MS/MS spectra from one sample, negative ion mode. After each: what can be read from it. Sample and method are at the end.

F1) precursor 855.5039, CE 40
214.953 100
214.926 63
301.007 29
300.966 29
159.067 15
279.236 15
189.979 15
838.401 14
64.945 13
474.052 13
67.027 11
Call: Tentative composition C45H76O13P-. This scan alone may not settle the call. Much of the strong signal is not assigned to this ion. The spectrum may be mixed. RT = 452 s

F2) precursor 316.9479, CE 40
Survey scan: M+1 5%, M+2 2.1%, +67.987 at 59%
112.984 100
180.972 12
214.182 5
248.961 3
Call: Likely salt cluster ion: C5HO6F6Na2-. Confidence 0.95. RT = 451 s

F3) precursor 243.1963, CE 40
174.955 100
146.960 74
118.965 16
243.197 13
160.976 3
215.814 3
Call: Reads as inorganic or metal-containing ion. Confidence 0.80. The spectrum may be mixed. RT = 456 s

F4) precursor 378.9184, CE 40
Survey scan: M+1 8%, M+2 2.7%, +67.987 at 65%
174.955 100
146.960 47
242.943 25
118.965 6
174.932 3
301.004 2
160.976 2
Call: Reads as inorganic or metal-containing ion. Confidence 0.80. RT = 453 s

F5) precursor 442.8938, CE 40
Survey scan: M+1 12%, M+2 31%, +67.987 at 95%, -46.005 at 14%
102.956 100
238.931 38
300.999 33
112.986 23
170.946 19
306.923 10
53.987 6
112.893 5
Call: Reads as inorganic or metal-containing ion. Confidence 0.80. RT = 453 s

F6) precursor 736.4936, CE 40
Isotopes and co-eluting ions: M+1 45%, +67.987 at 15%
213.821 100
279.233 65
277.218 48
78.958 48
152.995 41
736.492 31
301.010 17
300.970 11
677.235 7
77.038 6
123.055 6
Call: Tentative composition C41H71NO8P-. This scan alone may not settle the call. RT = 454 s

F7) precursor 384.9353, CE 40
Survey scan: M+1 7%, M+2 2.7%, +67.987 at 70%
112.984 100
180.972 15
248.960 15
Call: Likely salt cluster ion: C6O6F9Na2-. Confidence 0.96. RT = 455 s

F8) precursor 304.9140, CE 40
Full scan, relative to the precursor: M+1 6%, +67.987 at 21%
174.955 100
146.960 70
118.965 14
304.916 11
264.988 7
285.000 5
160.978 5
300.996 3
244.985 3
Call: Reads as inorganic or metal-containing ion. Confidence 0.80. RT = 456 s

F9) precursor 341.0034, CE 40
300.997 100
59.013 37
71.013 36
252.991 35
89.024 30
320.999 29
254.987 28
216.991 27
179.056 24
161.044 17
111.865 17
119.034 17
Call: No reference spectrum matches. Formula: undetermined. The spectrum may be mixed. RT = 453 s

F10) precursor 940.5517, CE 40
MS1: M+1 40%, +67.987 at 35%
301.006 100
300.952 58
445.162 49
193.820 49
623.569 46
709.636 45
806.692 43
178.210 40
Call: Tentative composition C47H82F3NO12P-. Another ion of the same compound would help confirm this. Confidence 0.70. RT = 455 s

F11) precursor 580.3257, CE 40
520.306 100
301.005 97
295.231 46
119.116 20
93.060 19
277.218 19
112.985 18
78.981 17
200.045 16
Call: Ion formula C27H51NO10P-; adduct and structure open. This scan alone may not settle the call. The spectrum may be mixed. RT = 457 s

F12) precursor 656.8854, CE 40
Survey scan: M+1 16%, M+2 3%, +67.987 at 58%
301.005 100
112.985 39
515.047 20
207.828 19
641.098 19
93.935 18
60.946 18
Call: Reads as inorganic or metal-containing ion. This scan alone may not settle the call. Confidence 0.78. RT = 454 s

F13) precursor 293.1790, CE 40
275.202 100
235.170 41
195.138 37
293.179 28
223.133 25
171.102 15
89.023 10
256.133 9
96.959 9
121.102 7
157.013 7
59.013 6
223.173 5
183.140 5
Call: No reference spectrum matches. Formula: undetermined. The spectrum may be mixed. RT = 453 s

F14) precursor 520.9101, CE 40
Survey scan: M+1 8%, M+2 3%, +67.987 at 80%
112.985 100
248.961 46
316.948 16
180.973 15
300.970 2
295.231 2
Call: Reads as inorganic or metal-containing ion. Confidence 0.80. RT = 454 s

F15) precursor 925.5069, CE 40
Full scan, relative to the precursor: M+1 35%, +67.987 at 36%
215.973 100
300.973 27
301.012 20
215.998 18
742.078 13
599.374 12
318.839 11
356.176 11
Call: A weak lead: PI 36:4, C45H79O13P, [M-H+HCOONa]-. Another ion of the same compound would help confirm this. Confidence 0.54. RT = 455 s.
Annotated peaks: 356.176: C25H24O2-•; 300.973: C10H6O9P-

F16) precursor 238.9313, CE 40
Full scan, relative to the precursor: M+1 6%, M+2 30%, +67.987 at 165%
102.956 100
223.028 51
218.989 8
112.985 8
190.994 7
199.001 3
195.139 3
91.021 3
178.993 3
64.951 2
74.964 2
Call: Likely salt cluster ion: C3H3O6ClNa3-. Confidence 0.93. RT = 454 s

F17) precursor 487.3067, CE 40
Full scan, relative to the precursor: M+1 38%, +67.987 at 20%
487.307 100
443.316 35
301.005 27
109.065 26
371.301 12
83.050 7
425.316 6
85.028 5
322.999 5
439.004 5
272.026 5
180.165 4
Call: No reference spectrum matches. Formula: undetermined. RT = 452 s

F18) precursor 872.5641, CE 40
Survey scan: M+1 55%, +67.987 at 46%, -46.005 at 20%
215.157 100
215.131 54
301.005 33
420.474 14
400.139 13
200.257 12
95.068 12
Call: Tentative composition C44H84NNaO12P-. Another ion of the same compound would help confirm this. RT = 451 s

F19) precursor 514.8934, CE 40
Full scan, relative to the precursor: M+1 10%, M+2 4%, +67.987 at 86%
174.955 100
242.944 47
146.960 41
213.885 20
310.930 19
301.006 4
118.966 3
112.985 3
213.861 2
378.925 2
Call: Reads as inorganic or metal-containing ion. This scan alone may not settle the call. Confidence 0.78. RT = 452 s

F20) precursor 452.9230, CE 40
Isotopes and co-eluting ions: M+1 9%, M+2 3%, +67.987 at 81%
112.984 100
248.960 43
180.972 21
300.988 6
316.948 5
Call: Reads as inorganic or metal-containing ion. Confidence 0.80. RT = 452 s

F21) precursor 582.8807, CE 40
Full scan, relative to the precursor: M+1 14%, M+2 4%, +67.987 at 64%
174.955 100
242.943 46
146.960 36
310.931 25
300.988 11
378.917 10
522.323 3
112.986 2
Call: Reads as inorganic or metal-containing ion. Confidence 0.80. RT = 454 s

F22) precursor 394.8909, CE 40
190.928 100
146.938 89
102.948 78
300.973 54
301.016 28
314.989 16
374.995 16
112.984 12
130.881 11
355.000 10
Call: Reads as inorganic or metal-containing ion. Confidence 0.80. The spectrum may be mixed. RT = 456 s

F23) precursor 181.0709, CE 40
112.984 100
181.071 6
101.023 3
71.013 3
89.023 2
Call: Tentative composition C6H13O6-. This scan alone may not settle the call. Much of the strong signal is not assigned to this ion. The spectrum may be mixed. RT = 455 s

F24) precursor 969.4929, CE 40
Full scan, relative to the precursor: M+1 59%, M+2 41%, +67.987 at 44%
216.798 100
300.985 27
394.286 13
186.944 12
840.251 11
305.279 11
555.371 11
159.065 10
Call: Tentative composition C47H77F3O15P-. Another ion of the same compound would help confirm this. Much of the strong signal is not assigned to this ion. RT = 451 s

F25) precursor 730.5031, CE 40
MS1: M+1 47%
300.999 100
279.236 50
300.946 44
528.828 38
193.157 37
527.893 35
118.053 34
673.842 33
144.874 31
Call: Tentative composition C39H73NO9P-. Much of the strong signal is not assigned to this ion. RT = 452 s

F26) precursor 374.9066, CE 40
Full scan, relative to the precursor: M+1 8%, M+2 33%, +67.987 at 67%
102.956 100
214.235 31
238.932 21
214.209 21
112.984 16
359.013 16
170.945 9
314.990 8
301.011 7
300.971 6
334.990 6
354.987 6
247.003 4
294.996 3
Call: Likely salt cluster ion: C5H5O10ClNa5-. This scan alone may not settle the call. Confidence 0.95. RT = 453 s

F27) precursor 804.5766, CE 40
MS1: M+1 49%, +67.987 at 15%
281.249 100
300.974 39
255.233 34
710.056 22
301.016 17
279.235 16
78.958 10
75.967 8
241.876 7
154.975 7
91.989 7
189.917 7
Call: Ion formula C43H83NO10P-; adduct and structure open. RT = 452 s

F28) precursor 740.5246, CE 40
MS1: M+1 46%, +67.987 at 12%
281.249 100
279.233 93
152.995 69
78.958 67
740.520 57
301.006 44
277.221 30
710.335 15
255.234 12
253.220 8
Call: Tentative composition C41H75NO8P-. RT = 456 s

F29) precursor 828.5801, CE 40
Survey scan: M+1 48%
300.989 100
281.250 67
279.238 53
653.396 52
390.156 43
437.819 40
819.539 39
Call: Tentative composition C45H83NO10P-. This scan alone may not settle the call. RT = 453 s

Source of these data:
Species: Triticum aestivum
MS platform: Thermo Q Exactive HF-X Orbitrap
Method: negative polarity, C18
Material: grain
Strain: Zhengmai 7698
Extract: 80% methanol
This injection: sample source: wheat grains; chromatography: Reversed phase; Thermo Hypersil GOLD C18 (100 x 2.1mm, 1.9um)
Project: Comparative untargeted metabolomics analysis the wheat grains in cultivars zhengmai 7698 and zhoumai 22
